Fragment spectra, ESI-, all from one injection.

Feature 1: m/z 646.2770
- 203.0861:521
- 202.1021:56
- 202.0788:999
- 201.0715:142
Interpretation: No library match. Tentative formulas, best first: C35H40N3O9- 0.18. The spectrum may be mixed. It comes off at 442 s. CE 30.

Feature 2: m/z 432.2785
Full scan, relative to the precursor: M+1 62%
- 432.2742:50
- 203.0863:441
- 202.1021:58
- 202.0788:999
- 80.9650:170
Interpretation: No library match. No formula scored well. It comes off at 570 s. CE 30.

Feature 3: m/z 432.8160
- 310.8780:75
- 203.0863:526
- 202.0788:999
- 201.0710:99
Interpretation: Ion formula probably C13H3Cl6O4-. Some main peaks are unassigned, so the spectrum may be mixed. The spectrum may be mixed. It comes off at 480 s. CE 30.

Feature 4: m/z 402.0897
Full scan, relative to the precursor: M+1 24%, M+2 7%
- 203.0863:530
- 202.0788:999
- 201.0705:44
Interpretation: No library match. Tentative formulas, best first: C23H17NO4P- 0.30. It comes off at 530 s. CE 30.

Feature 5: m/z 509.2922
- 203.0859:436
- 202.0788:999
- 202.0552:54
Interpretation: Ion formula probably C32H37N4O2-. Estimated probability 0.51. The spectrum may be mixed. It comes off at 577 s. CE 30.

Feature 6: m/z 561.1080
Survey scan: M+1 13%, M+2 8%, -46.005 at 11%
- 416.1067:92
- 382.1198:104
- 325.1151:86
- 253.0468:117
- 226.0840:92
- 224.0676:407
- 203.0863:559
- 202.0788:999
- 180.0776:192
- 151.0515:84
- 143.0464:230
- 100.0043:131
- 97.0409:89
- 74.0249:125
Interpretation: Ion formula probably C19H25N6O10S2-. This ion alone may not settle the call. Estimated probability 0.75. It comes off at 311 s. CE 30.
Annotated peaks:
- 74.0249 C2H4NO2-
- 97.0409 C4H5N2O-
- 100.0043 C3H2NO3-
- 143.0464 C5H7N2O3-
- 151.0515 C7H7N2O2-
- 180.0776 C8H10N3O2-
- 224.0676 C9H10N3O4-
- 226.0840 C9H12N3O4-
- 382.1198 C15H20N5O5S- (loss of C4H5NO5S)

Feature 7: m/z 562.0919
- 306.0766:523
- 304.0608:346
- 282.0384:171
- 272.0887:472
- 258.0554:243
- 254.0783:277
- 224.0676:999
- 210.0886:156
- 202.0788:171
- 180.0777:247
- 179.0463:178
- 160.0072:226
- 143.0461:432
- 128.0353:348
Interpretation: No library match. No formula scored well. It comes off at 308 s. CE 30.

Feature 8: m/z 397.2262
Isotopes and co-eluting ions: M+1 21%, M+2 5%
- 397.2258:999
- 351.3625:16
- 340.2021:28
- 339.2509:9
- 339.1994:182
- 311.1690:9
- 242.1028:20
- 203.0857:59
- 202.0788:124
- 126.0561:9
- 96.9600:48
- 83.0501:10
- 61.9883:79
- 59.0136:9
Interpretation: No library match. No formula scored well. It comes off at 582 s. CE 30.

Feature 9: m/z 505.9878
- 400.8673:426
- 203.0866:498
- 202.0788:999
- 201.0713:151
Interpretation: Probably not a sample metabolite as such: copper adduct ion, CuC13H18N3O12Cl-. Estimated probability 0.57. The spectrum may be mixed. It comes off at 477 s. CE 30.

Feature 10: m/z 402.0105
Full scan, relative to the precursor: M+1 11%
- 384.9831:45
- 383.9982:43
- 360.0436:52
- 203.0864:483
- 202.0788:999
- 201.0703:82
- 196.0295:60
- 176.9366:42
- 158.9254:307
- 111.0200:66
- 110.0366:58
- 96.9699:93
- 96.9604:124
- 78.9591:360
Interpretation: Ion formula C9H14N3O11P2-; adduct and structure open. Some main peaks are unassigned, so the spectrum may be mixed. It comes off at 383 s. CE 30.

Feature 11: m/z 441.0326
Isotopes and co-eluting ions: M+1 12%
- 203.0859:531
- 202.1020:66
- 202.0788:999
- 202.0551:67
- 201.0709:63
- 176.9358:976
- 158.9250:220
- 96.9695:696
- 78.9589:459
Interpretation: Ion formula probably C10H15N6O10P2-. It comes off at 354 s. CE 30.

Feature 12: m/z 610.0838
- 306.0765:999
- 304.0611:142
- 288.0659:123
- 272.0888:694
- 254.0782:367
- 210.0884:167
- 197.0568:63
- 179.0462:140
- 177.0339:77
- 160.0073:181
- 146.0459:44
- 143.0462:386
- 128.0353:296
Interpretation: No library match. No formula scored well. The spectrum may be mixed. It comes off at 360 s. CE 30.

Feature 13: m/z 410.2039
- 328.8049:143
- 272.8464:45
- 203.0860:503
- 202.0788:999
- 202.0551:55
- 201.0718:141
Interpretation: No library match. Tentative formulas, best first: C20H33N3O2PS- 0.25. The spectrum may be mixed. It comes off at 440 s. CE 30.

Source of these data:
Acquired on: Thermo Orbitrap Exploris 120
Study design: Untargeted metabolomics of wild-type and CRISPR TIGAR-knockout HT-29 Cl.16E goblet-like colon cells grown in bicarbonate-free DMEM with dialyzed serum. The design compares knockout with wild type, three biological replicates each, to see effects on the pentose phosphate pathway.
This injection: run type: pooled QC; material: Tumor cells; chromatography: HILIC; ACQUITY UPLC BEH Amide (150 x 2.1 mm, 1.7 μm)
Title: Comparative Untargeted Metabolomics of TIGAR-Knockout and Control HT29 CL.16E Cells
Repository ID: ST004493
